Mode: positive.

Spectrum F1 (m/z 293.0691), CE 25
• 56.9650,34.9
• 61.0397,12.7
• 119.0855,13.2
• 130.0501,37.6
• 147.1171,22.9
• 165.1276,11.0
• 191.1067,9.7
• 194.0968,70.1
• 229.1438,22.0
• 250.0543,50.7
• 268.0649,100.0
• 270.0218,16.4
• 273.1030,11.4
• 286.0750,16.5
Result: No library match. No confident formula. By mass alone: 119.0855 C9H11+.

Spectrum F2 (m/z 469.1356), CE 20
• 169.0497,12.3 (C8H9O4+)
• 293.0426,10.3
• 293.1021,100.0 (C15H17O6+)
• 293.1363,4.9
Result: Ion C21H25O12+, likely [M+H]+ of C21H24O12; structure open. Estimated probability 0.74.

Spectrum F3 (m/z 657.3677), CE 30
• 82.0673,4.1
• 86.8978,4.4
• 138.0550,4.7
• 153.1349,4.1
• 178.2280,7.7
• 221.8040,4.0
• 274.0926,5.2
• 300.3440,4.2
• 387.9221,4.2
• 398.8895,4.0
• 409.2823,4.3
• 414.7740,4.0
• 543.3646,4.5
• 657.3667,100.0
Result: Ion formula probably C28H58NaO15+. This ion alone may not settle the call.

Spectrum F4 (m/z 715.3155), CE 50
• 93.0699,8.9 (C7H9+)
• 107.0857,6.7 (C8H11+)
• 135.1169,5.5 (C10H15+)
• 163.0005,6.4 (C6H4NaO4+)
• 181.0107,5.2 (C6H6NaO5+)
• 193.1200,100.0 (C10H18NaO2+)
• 199.0217,19.4 (C6H8NaO6+)
• 211.1181,9.7 (C8H19O6+)
• 229.1287,11.6
• 247.1188,6.5 (C11H19O6+)
• 253.1287,12.5 (C10H21O7+)
• 265.1290,12.1 (C11H21O7+)
• 281.1240,7.8 (C11H21O8+)
• 369.1514,20.8
Result: Ion formula probably C32H52NaO16+. This ion alone may not settle the call. Estimated probability 0.78.

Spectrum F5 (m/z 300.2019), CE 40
• 89.0599,100.0 (C4H9O2+)
• 91.0542,4.2 (C7H7+)
• 93.0700,10.8 (C7H9+)
• 95.0856,3.8
• 107.0854,8.4 (C8H11+)
• 109.1012,3.9
• 133.0860,13.0 (C6H13O3+)
• 141.9824,5.2
• 147.9565,6.5
• 167.9978,4.1
• 175.9876,3.7
• 180.0346,4.0
• 221.0841,3.9
• 254.0634,3.7
Result: [M+NH4]+ of C12H26O7; best candidate, uncertain: Hexaethylene glycol, OCCOCCOCCOCCOCCOCCO. This scan alone may not settle the call. Estimated probability 0.52.
Structure candidates for C12H26O7 [M+NH4]+, most likely first: Hexaethylene glycol, OCCOCCOCCOCCOCCOCCO: 52% | not listed: 48%

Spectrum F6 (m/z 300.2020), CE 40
• 56.9647,6.3
• 84.9596,4.1
• 86.9190,3.7
• 87.0440,3.7
• 89.0599,100.0 (C4H9O2+)
• 109.1011,4.4 (C8H13+)
• 113.0710,3.5
• 133.0858,11.4 (C6H13O3+)
• 137.0961,4.9 (C9H13O+)
• 186.9947,3.5
• 187.9870,4.3
• 199.0754,5.7
• 210.0439,3.6
• 258.0383,4.6
Result: [M+NH4]+ of C12H26O7; best candidate, uncertain: Hexaethylene glycol, OCCOCCOCCOCCOCCOCCO. This scan alone may not settle the call. Estimated probability 0.52.
Structure candidates for C12H26O7 [M+NH4]+, most likely first: Hexaethylene glycol, OCCOCCOCCOCCOCCOCCO: 52% | not listed: 48%

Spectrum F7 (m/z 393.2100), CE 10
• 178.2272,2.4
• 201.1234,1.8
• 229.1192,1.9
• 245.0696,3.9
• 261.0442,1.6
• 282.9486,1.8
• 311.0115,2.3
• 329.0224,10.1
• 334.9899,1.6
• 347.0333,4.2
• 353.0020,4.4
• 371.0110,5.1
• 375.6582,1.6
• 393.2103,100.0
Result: Ion formula probably C16H34NaO9+. This ion alone may not settle the call.

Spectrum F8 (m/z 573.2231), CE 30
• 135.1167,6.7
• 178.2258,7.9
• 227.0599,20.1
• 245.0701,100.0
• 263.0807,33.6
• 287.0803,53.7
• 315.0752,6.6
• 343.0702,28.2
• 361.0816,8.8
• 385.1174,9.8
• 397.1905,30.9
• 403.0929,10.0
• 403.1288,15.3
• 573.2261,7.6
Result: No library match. Tentative formulas, best first: C24H37N4O10S+ 0.12. Neutral losses: C6H8O6 to 397.1905. By mass alone: 135.1167 C10H15+.

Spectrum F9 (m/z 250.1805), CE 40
• 56.9648,13.3
• 58.0654,100.0 (C3H8N+)
• 84.9599,6.6
• 91.0546,5.2 (C7H7+)
• 107.0494,6.0 (C7H7O+)
• 175.0393,10.4
• 185.9278,5.3
• 188.9390,6.8
• 196.9325,6.1
• 198.9332,7.0
• 208.9551,5.2
• 224.9282,10.1
• 226.9277,12.6
• 227.9254,7.1
Result: Ion formula C15H24NO2+; adduct and structure open. This scan alone may not settle the call. Estimated probability 0.95.
Structure candidates for C15H23NO2 [M+H]+, most likely first: N,O-Desmethyltramadol, CN(C)CC1CCCCC1(O)c1cccc(O)c1: 12% | not listed: 88%

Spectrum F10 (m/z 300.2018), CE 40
• 89.0599,100.0 (C4H9O2+)
• 93.0698,8.0 (C7H9+)
• 95.0492,7.4 (C6H7O+)
• 107.0856,9.6 (C8H11+)
• 133.0858,9.7 (C6H13O3+)
• 147.9563,7.6
• 165.9676,5.0
• 167.0854,7.0
• 199.0749,3.7
• 201.9195,3.9
• 208.0754,6.5
• 221.0833,12.3
• 222.0911,3.4
• 254.0634,5.9
Result: [M+NH4]+ of C12H26O7; best candidate, uncertain: Hexaethylene glycol, OCCOCCOCCOCCOCCOCCO. This scan alone may not settle the call. Estimated probability 0.52.
Structure candidates for C12H26O7 [M+NH4]+, most likely first: Hexaethylene glycol, OCCOCCOCCOCCOCCOCCO: 52% | not listed: 48%

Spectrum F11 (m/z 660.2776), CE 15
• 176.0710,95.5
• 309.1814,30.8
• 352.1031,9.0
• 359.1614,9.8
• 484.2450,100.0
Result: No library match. Tentative formulas, best first: C32H42N3O12+ 0.12. Neutral losses: C6H8O6 to 484.2450.

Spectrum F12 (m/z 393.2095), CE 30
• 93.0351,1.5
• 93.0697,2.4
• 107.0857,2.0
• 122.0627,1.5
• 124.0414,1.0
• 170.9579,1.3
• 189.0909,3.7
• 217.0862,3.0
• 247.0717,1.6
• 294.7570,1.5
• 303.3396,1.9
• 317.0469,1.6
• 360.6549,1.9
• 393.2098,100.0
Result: Ion formula C16H34NaO9+; adduct and structure open. This ion alone may not settle the call.

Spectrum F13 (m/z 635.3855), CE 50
• 87.0442,24.5 (C4H7O2+)
• 89.0599,100.0 (C4H9O2+)
• 133.0857,11.4 (C6H13O3+)
• 150.9762,4.3
• 178.2140,7.2
• 291.0740,3.9
• 305.9382,3.9
• 309.0344,4.4
• 329.8365,4.6
• 341.7672,4.4
• 505.0178,4.2
Result: Likely HO-PEG14-OH, OCCOCCOCCOCCOCCOCCOCCOCCOCCOCCOCCOCCOCCOCCO (C28H58O15, [M+H]+). Likely class: Organooxygen compounds. Estimated probability 0.79.
Structure candidates for C28H58O15 [M+H]+, most likely first: HO-PEG14-OH, OCCOCCOCCOCCOCCOCCOCCOCCOCCOCCOCCOCCOCCOCCO: 79% | not listed: 21%

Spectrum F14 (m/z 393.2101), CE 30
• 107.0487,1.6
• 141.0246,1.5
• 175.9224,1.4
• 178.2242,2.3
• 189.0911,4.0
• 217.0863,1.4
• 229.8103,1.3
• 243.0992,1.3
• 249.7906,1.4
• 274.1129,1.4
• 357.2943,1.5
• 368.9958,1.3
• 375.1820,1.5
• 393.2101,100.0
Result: Ion formula C16H34NaO9+; adduct and structure open. This ion alone may not settle the call.

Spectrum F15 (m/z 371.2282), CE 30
• 87.0443,5.6 (C4H7O2+)
• 89.0600,100.0 (C4H9O2+)
• 111.0438,4.2 (C6H7O2+)
• 133.0861,32.3 (C6H13O3+)
• 135.1170,4.9 (C10H15+)
• 177.1277,3.9
• 178.2256,5.9
• 179.0704,5.1 (C10H11O3+)
• 181.0860,4.8 (C10H13O3+)
• 184.0277,4.3
• 195.0391,6.1
• 195.1496,4.0
• 261.0543,18.9
• 327.1020,9.6
Result: Likely Octaethylene glycol, OCCOCCOCCOCCOCCOCCOCCOCCO (C16H34O9, [M+H]+). Estimated probability 0.73.
Structure candidates for C16H34O9 [M+H]+, most likely first: Octaethylene glycol, OCCOCCOCCOCCOCCOCCOCCOCCO: 73% | not listed: 27%

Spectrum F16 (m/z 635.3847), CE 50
• 55.9214,4.9
• 86.1018,5.6
• 87.0439,20.9 (C4H7O2+)
• 89.0598,100.0 (C4H9O2+)
• 133.0861,6.9 (C6H13O3+)
• 178.2145,9.6
• 242.1573,6.0
• 267.1231,6.5 (C14H19O5+)
• 298.2232,5.6
• 328.6773,5.7
• 340.9579,5.9
• 359.9007,5.5
• 450.9427,5.5
• 465.9465,6.2
Result: Likely HO-PEG14-OH, OCCOCCOCCOCCOCCOCCOCCOCCOCCOCCOCCOCCOCCOCCO (C28H58O15, [M+H]+). Likely class: Organooxygen compounds. This scan alone may not settle the call. Estimated probability 0.77.
Structure candidates for C28H58O15 [M+H]+, most likely first: HO-PEG14-OH, OCCOCCOCCOCCOCCOCCOCCOCCOCCOCCOCCOCCOCCOCCO: 77% | not listed: 23%

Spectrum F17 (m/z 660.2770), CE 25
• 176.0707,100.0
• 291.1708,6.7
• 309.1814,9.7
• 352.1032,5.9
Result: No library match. Tentative formulas, best first: C32H42N3O12+ 0.18.

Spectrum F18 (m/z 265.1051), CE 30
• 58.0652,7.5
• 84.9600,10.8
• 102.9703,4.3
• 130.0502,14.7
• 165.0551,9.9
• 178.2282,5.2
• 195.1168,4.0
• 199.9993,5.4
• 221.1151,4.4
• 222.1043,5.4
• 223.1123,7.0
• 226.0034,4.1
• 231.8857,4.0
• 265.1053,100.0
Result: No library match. No confident formula. Neutral losses: CO2 to 221.1151. By mass alone: 130.0502 C5H8NO3+, 58.0652 C3H8N+.

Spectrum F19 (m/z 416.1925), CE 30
• 89.0599,7.5 (C4H9O2+)
• 141.0184,8.7 (C6H5O4+)
• 147.0807,6.5 (C10H11O+)
• 159.1172,100.0 (C12H15+)
• 199.1124,8.1 (C14H15O+)
• 201.1277,5.3 (C14H17O+)
• 205.1226,26.5 (C13H17O2+)
• 227.1068,5.4 (C15H15O2+)
• 253.1228,4.2 (C17H17O2+)
• 259.0862,8.3
• 271.1335,5.0 (C17H19O3+)
• 281.1179,7.7 (C18H17O3+)
• 299.1286,7.4 (C18H19O4+)
• 363.1439,12.9 (C19H23O7+ loss of 2 H2O + NH3)
Result: Ion C19H30NO9+, likely [M+NH4]+ of C19H26O9; structure open. This scan alone may not settle the call. Estimated probability 0.91.

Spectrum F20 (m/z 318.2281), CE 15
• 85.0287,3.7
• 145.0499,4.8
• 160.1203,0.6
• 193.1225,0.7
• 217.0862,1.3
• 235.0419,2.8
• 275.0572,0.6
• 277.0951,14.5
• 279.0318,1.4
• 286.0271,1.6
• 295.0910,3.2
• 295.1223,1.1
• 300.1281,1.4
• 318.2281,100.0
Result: Ion formula C16H32NO5+; adduct and structure open. This scan alone may not settle the call.

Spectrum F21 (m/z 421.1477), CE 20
• 245.1153,100.0 (C13H18NaO3+)
• 421.1473,48.4 (C19H26NaO9+ (precursor))
Result: Ion C19H26NaO9+, likely [M+Na]+ of C19H26O9; structure open. Estimated probability 0.75.

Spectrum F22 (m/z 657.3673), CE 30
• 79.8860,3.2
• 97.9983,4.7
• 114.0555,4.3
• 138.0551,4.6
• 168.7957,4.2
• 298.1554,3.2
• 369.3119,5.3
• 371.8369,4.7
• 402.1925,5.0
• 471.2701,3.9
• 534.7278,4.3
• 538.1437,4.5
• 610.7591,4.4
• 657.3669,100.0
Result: Ion formula C28H58NaO15+; adduct and structure open. This ion alone may not settle the call.

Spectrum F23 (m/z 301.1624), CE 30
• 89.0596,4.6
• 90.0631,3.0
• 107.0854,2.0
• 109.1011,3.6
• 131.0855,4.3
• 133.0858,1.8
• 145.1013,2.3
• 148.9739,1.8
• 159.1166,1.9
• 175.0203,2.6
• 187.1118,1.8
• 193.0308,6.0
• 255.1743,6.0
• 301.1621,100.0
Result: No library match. No confident formula. By mass alone: 145.1013 C11H13+, 133.0858 C6H13O3+, 131.0855 C10H11+, 109.1011 C8H13+, 107.0854 C8H11+, 89.0596 C4H9O2+.

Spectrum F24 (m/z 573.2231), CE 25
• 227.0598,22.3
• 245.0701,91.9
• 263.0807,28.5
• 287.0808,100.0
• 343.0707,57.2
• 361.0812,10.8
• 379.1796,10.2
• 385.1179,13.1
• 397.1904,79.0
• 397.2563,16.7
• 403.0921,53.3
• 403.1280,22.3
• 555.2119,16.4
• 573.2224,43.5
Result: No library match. Tentative formulas, best first: C24H37N4O10S+ 0.33. Neutral losses: H2O to 555.2119, C6H8O6 to 397.1904.

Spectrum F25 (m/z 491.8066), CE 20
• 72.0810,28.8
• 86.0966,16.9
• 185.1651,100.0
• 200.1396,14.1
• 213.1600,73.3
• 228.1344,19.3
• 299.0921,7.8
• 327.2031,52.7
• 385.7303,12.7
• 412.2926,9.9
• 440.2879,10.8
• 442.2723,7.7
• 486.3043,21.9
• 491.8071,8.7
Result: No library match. No confident formula. By mass alone: 86.0966 C5H12N+, 72.0810 C4H10N+.

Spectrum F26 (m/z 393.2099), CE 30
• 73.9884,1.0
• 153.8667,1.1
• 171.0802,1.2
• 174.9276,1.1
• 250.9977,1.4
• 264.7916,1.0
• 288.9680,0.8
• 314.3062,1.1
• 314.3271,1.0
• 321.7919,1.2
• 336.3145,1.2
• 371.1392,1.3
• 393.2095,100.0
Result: Ion formula C16H34NaO9+; adduct and structure open. This ion alone may not settle the call.

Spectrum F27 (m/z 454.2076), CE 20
• 278.1753,100.0 (C16H24NO3+)
• 454.2082,5.9 (C22H32NO9+ (precursor))
Result: Ion C22H32NO9+, likely [M+H]+ of C22H31NO9; structure open. This scan alone may not settle the call. Estimated probability 0.92.
Structure candidates for C22H31NO9 [M+H]+, most likely first: O=C(O)C1OC(Oc2cc(CCCCC(=O)N3CCCCC3)ccc2O)C(O)C(O)C1O (in silico): 8% | O=C(O)C1OC(Oc2ccc(CCCCC(=O)N3CCCCC3)cc2O)C(O)C(O)C1O (in silico): 7% | not listed: 85%

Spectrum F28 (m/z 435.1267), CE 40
• 259.0942,100.0 (C13H16NaO4+)
• 259.1442,4.0
Result: Ion formula probably C19H24NaO10+. This scan alone may not settle the call. Estimated probability 0.88.

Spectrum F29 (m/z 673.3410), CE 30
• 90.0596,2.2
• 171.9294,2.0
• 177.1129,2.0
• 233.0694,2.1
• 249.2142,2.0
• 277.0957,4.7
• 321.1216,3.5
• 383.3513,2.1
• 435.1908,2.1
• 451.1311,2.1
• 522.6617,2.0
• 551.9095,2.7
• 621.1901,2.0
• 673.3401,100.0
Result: Ion formula C28H58KO15+; adduct and structure open. This ion alone may not settle the call.

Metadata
Organism listed for the study: Homo sapiens
Dataset: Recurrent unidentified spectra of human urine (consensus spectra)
